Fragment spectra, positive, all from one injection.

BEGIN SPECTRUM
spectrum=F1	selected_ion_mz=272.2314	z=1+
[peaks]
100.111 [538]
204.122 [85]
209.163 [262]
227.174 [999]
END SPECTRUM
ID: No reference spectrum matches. Tentative formulas, best first: C14H30N3O2+, score 0.79. Top candidate: [M+H]+ of C14H29N3O2. Assuming C14H30N3O2+: assigned ions: 227.174 C12H23N2O2+, 209.163 C12H21N2O+, 100.111 C6H14N+. Mass differences fit C2H7N to 227.174. tR 154 s.

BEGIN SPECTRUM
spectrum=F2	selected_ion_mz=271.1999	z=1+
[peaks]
79.054 [34]
81.069 [467] (C6H9+)
94.065 [31]
99.080 [280] (C6H11O+)
109.064 [435] (C7H9O+)
114.091 [209] (C6H12NO+)
130.085 [86] (C6H12NO2+)
131.117 [192] (C6H15N2O+)
141.090 [999] (C8H13O2+)
143.117 [46] (C7H15N2O+)
154.085 [83] (C8H12NO2+)
156.112 [44]
161.059 [32]
161.095 [29]
179.069 [46]
189.089 [31]
207.063 [51]
207.099 [47]
226.105 [43]
235.094 [38]
253.069 [37]
271.200 [301] (C14H27N2O3+ precursor)
END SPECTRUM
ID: Likely formula C14H26N2O3 ([M+H]+, ion C14H27N2O3+). Estimated probability 0.86. tR 146 s.

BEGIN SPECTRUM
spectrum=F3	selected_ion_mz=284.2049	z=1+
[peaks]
87.043 [23]
89.059 [577] (C4H9O2+)
103.038 [63] (C4H7O3+)
103.075 [21]
133.085 [533] (C6H13O3+)
151.095 [57] (C6H15O4+)
177.111 [93]
195.121 [38]
221.100 [33]
239.147 [999] (C10H23O6+ (loss of C2H7N))
248.163 [33]
266.173 [58]
END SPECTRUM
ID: [M+NH4]+ of C12H26O6; best candidate, uncertain: 3,6,9,12,15-Pentaoxaheptadecan-1-ol, CCOCCOCCOCCOCCOCCO. Likely class: Organooxygen compounds. Estimated probability 0.54. tR 136 s.
Structure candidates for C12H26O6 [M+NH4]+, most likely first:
- 3,6,9,12,15-Pentaoxaheptadecan-1-ol, CCOCCOCCOCCOCCOCCO 54%
- something else 46%

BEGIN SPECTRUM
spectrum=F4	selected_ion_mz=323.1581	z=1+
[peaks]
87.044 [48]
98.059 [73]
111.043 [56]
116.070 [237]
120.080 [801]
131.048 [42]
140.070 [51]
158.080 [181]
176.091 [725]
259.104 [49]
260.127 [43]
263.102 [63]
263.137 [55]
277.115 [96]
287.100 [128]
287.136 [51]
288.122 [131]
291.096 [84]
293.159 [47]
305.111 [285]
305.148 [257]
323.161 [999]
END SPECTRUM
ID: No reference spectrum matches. No formula scored well. Mass differences fit H2O to 305.148, H2O + NH3 to 288.122, C8H13NO5 to 120.080. By mass alone: 158.080 C7H12NO3+, 140.070 C7H10NO2+, 120.080 C8H10N+, 116.070 C5H10NO2+, 111.043 C6H7O2+, 98.059 C5H8NO+, 87.044 C4H7O2+. Often a marker: 120.080 (phenylalanine immonium); isomers are possible. tR 145 s.

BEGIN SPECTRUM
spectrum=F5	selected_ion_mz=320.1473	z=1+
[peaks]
83.049 [22] (C5H7O+)
84.080 [11] (C5H10N+)
95.049 [9] (C6H7O+)
109.064 [8] (C7H9O+)
111.043 [35] (C6H7O2+)
121.064 [8] (C8H9O+)
124.075 [38] (C7H10NO+)
158.059 [13] (C10H8NO+)
164.106 [12] (C10H14NO+)
175.086 [45]
178.085 [20] (C10H12NO2+)
192.101 [17] (C11H14NO2+)
221.091 [69]
230.152 [22] (C15H20NO+ (loss of C2H2O4))
239.089 [8] (C12H15O5+ (loss of C5H7N))
246.111 [8] (C14H16NO3+ (loss of C3H6O2))
258.148 [9] (C16H20NO2+ (loss of CH2O3))
285.096 [9]
302.109 [10]
302.142 [12]
302.173 [13]
320.148 [999] (C17H22NO5+ precursor)
END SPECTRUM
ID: Best ion formula, uncertain: C17H22NO5+. Estimated probability 0.56. tR 135 s.

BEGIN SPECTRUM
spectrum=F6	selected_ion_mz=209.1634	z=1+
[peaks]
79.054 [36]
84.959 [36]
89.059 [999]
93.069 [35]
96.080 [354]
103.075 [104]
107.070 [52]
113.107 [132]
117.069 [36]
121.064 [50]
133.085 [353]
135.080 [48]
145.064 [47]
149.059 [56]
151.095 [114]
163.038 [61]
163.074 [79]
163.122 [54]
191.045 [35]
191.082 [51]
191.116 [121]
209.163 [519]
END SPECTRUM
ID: Composition C12H21N2O+; not identified further. Another ion of the same compound would help confirm this. Some main peaks are unassigned, so the spectrum may be mixed. tR 131 s.

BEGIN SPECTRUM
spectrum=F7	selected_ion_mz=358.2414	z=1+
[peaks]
87.044 [79] (C4H7O2+)
89.059 [911] (C4H9O2+)
101.059 [577] (C5H9O2+)
103.039 [59] (C4H7O3+)
107.069 [85] (C4H11O3+)
116.070 [53]
133.085 [518] (C6H13O3+)
145.085 [345] (C7H13O3+)
151.096 [165] (C6H15O4+)
163.096 [127] (C7H15O4+)
177.112 [60] (C8H17O4+)
195.122 [392] (C8H19O5+)
207.121 [100]
276.088 [53]
305.101 [87]
313.184 [999] (C13H29O8+ (loss of C2H7N))
322.093 [56]
323.075 [74]
323.113 [117]
340.102 [84]
340.139 [69]
341.123 [55]
END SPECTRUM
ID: Likely formula C15H32O8 ([M+NH4]+, ion C15H36NO8+). Estimated probability 0.82. tR 144 s.

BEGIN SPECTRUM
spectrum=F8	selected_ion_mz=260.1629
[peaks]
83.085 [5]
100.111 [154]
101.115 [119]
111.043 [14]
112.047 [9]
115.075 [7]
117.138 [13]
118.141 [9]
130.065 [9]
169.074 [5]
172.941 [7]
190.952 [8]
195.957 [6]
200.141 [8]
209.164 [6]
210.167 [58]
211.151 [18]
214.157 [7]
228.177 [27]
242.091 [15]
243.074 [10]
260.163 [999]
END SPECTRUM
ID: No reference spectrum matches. No formula scored well. By mass alone: 130.065 C9H8N+, 117.138 C6H17N2+, 111.043 C6H7O2+, 100.111 C6H14N+. tR 146 s.

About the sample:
Source given for the study: environmental samples
Instrument: Q Exactive
Study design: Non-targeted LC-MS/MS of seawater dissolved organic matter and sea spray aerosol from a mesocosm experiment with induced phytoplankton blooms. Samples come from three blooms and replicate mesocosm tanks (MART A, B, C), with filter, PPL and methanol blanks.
Material: seawater dissolved organic matter
Bloom: 3
Setting: BEAST 2018 mesocosm experiment
Extract: PPL solid-phase extraction
Title: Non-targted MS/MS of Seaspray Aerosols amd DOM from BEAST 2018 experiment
Keywords: DOM, Seaspray, Aerosol
